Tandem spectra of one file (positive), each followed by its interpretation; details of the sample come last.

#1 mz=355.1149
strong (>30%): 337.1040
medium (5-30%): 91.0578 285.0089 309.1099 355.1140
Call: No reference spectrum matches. Formula candidates: C16H23N2O3S2+ (score 0.27, explains 62%). Neutral losses: H2O to 337.1040, CH2O2 to 309.1099. Retention time: 5.6 min.

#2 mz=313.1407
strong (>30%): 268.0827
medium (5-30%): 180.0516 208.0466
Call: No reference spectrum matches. Formula: undetermined. Neutral losses: C2H7N to 268.0827. Retention time: 5.6 min.

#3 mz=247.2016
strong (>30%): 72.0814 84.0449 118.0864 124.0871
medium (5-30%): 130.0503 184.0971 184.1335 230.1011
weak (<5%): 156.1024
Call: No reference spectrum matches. Formula: undetermined. By mass alone: 118.0864 C5H12NO2+. Retention time: 5.6 min.

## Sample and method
Sample origin: Synechococcus elongatus
Mass spectrometer: Q Exactive HF
Preparation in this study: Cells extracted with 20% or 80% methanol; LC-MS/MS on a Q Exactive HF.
Genotype: wild type
Extract: 20% methanol
Strain: PCC 7942
Title: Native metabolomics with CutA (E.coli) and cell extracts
Keywords: Native metabolomics, CutA
